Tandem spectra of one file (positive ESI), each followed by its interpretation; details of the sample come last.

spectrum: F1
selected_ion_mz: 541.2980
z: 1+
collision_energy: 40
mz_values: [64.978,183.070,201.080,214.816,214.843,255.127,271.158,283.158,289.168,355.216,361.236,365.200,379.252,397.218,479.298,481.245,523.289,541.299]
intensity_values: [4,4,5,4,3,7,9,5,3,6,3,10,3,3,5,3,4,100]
Composition C26H46NaO10+; not identified further. A better scan would help confirm this. tR 6.3 min.

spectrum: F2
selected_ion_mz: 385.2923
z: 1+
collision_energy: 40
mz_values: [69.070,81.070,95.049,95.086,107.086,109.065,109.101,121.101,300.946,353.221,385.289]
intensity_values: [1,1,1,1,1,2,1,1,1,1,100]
Low-mass fragments fit 121.101 C9H13+, 109.101 C8H13+, 109.065 C7H9O+, 107.086 C8H11+, 95.086 C7H11+, 95.049 C6H7O+, 81.070 C6H9+, 69.070 C5H9+. tR 6.3 min.

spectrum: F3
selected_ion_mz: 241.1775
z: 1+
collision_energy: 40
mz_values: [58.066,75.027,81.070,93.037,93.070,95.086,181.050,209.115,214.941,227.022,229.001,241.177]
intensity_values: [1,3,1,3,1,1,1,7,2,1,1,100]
No confident match or formula. tR 6.3 min.

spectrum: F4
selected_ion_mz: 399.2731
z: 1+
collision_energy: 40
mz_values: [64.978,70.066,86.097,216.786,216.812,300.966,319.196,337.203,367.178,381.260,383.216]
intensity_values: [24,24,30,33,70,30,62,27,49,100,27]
Low-mass fragments fit 86.097 C5H12N+, 70.066 C4H8N+. Commonly read as 86.097 (leucine or isoleucine immonium), 70.066 (proline immonium), though other structures fit. tR 6.3 min.

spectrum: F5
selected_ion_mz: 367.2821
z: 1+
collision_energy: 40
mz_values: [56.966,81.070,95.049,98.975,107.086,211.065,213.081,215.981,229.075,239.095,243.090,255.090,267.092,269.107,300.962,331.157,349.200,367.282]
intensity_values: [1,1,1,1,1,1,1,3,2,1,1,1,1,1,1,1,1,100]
Composition C20H40NaO4+; not identified further. Another ion of the same compound would help confirm this. tR 6.3 min.

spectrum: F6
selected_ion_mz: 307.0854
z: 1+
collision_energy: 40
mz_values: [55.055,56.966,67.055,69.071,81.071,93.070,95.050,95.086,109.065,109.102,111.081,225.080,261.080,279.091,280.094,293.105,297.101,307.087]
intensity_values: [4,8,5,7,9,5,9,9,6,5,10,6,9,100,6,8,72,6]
Mass differences fit CO to 279.091. Low-mass fragments fit 111.081 C7H11O+, 109.102 C8H13+, 109.065 C7H9O+, 95.086 C7H11+, 95.050 C6H7O+, 93.070 C7H9+, 81.071 C6H9+, 69.071 C5H9+. The spectrum may be mixed. tR 6.3 min.

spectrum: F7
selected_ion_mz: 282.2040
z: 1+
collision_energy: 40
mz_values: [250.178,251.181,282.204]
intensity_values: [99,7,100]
Mass differences fit CH4O to 250.178. Tentative formulas, best first: C14H29NNaO3+ (76% of fragment height). tR 6.3 min.

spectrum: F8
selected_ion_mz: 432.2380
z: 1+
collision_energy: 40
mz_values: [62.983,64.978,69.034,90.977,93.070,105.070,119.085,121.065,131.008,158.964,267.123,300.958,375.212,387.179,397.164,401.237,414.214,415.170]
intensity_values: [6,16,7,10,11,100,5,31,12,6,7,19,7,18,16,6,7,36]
assignment: [null,null,"C4H5O+",null,"C7H9+","C8H9+","C9H11+","C8H9O+",null,null,"C14H19O5+",null,null,null,null,null,null,null]
Tentative composition C24H34NO6+. tR 6.4 min.

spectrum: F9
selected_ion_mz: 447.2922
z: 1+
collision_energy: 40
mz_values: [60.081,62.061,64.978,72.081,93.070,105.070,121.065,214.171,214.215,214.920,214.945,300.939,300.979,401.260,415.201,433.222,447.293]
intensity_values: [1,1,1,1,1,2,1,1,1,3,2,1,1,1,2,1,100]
Low-mass fragments fit 121.065 C8H9O+, 105.070 C8H9+, 93.070 C7H9+, 72.081 C4H10N+, 62.061 C2H8NO+, 60.081 C3H10N+. tR 6.4 min.

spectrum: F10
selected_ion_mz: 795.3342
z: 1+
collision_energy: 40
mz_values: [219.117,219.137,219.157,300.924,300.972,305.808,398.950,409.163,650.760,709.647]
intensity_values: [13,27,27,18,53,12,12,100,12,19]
Composition C44H52NaO12+; not identified further. Another ion of the same compound would help confirm this. tR 6.4 min.

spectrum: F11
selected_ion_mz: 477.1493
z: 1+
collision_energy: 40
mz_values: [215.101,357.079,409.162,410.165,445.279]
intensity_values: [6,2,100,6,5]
No confident match or formula. tR 6.4 min.

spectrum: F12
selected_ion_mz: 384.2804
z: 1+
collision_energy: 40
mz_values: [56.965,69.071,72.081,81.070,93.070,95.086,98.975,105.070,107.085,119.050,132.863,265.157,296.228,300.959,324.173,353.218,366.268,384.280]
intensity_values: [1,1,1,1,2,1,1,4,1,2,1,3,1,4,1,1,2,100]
Low-mass fragments fit 107.085 C8H11+, 105.070 C8H9+, 95.086 C7H11+, 93.070 C7H9+, 81.070 C6H9+, 72.081 C4H10N+, 69.071 C5H9+. tR 6.4 min.

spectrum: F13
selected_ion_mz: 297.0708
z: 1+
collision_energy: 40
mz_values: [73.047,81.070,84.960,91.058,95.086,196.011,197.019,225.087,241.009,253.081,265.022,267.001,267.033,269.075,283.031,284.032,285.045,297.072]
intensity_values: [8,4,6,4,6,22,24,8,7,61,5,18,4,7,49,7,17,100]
Mass differences fit CO2 to 253.081, C4H8 to 241.009. Low-mass fragments fit 95.086 C7H11+, 81.070 C6H9+. tR 6.4 min.

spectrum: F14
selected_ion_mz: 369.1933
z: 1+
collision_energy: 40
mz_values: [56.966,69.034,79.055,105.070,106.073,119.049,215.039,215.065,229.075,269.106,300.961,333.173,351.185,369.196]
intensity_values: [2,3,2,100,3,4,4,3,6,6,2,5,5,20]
Low-mass fragments fit 105.070 C8H9+. Tentative formulas, best first: C16H33O7S+ (71% of fragment height). The spectrum may be mixed. tR 6.4 min.

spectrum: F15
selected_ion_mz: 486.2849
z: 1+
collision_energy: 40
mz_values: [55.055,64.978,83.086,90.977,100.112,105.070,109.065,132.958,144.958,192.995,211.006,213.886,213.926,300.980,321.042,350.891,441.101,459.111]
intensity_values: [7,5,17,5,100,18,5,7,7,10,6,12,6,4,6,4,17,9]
Low-mass fragments fit 105.070 C8H9+, 100.112 C6H14N+, 83.086 C6H11+, 55.055 C4H7+. tR 6.4 min.

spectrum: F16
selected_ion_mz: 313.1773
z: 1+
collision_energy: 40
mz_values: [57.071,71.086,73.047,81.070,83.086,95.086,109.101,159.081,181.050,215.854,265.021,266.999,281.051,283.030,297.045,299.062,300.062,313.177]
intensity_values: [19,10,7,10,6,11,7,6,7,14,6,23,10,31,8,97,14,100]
Low-mass fragments fit 109.101 C8H13+, 95.086 C7H11+, 83.086 C6H11+, 81.070 C6H9+, 71.086 C5H11+, 57.071 C4H9+. tR 6.4 min.

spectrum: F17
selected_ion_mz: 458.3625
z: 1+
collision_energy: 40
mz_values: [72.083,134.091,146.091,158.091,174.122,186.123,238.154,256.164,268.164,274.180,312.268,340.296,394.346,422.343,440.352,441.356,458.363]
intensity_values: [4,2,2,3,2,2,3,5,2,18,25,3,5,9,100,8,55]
assignment: [null,null,null,null,null,null,null,null,null,"C17H24NO2+","C22H34N+",null,"C28H44N+","C29H44NO+","C29H46NO2+",null,"precursor"]
Tentative composition C29H48NO3+. A better scan would help confirm this. tR 6.5 min.

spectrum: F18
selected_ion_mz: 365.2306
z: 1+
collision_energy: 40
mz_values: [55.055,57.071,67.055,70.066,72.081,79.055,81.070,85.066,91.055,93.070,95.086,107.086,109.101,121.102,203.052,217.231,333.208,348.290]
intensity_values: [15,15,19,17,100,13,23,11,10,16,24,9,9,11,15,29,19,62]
Low-mass fragments fit 121.102 C9H13+, 109.101 C8H13+, 107.086 C8H11+, 95.086 C7H11+, 93.070 C7H9+, 91.055 C7H7+, 85.066 C5H9O+, 81.070 C6H9+, 79.055 C6H7+, 72.081 C4H10N+, 70.066 C4H8N+, 67.055 C5H7+, 57.071 C4H9+, 55.055 C4H7+. Commonly read as 70.066 (proline immonium), though other structures fit. The spectrum may be mixed. tR 6.5 min.

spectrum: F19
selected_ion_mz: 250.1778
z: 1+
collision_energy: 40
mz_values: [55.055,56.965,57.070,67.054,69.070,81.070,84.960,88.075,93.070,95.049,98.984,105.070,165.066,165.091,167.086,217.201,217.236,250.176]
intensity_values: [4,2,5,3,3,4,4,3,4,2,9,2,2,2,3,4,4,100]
Low-mass fragments fit 88.075 C4H10NO+, 81.070 C6H9+, 69.070 C5H9+, 67.054 C5H7+, 57.070 C4H9+, 55.055 C4H7+. tR 6.5 min.

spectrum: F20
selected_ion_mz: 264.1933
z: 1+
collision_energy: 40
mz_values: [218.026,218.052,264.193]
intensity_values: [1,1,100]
Composition C14H27NNaO2+; not identified further. Another ion of the same compound would help confirm this. tR 6.5 min.

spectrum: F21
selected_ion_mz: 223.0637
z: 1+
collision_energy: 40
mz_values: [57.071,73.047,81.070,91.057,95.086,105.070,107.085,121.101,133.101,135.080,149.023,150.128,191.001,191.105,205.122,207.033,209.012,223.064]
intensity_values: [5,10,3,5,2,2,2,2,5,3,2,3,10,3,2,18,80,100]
Low-mass fragments fit 57.071 C4H9+. tR 6.5 min.

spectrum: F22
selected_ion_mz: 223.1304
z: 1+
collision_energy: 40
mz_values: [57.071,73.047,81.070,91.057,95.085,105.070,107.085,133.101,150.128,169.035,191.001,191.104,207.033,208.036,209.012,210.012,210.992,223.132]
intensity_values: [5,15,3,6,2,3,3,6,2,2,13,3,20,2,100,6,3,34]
Tentative composition C11H20NaO3+. Another ion of the same compound would help confirm this. The spectrum may be mixed. tR 6.5 min.

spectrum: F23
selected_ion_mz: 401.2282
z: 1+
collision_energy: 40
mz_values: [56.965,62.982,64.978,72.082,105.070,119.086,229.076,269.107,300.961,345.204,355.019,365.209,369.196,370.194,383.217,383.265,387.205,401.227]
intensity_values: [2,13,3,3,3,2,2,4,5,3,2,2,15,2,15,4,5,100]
Low-mass fragments fit 119.086 C9H11+, 105.070 C8H9+, 72.082 C4H10N+. The spectrum may be mixed. tR 6.5 min.

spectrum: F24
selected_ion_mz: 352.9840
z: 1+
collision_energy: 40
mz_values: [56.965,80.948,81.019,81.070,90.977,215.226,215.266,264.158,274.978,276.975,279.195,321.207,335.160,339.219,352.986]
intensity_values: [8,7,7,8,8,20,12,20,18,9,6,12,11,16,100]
Reads as inorganic or metal-containing ion. A better scan would help confirm this. The spectrum may be mixed. tR 6.5 min.

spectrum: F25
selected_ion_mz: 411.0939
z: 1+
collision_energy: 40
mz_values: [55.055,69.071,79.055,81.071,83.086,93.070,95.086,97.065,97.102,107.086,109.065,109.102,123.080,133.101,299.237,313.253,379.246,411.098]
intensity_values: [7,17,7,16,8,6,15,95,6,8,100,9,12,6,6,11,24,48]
Low-mass fragments fit 133.101 C10H13+, 109.102 C8H13+, 109.065 C7H9O+, 107.086 C8H11+, 97.102 C7H13+, 97.065 C6H9O+, 95.086 C7H11+, 93.070 C7H9+, 83.086 C6H11+, 81.071 C6H9+, 79.055 C6H7+, 69.071 C5H9+, 55.055 C4H7+. Tentative formulas, best first: C18H19O11+ (83% of fragment height). The spectrum may be mixed. tR 6.5 min.

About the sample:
Organism or sample type: Triticum aestivum
Mass spectrometer: Thermo Q Exactive HF-X Orbitrap
Extract: 80% methanol
Material: grain
Strain: Zhengmai 7698
Method: positive polarity, C18
Run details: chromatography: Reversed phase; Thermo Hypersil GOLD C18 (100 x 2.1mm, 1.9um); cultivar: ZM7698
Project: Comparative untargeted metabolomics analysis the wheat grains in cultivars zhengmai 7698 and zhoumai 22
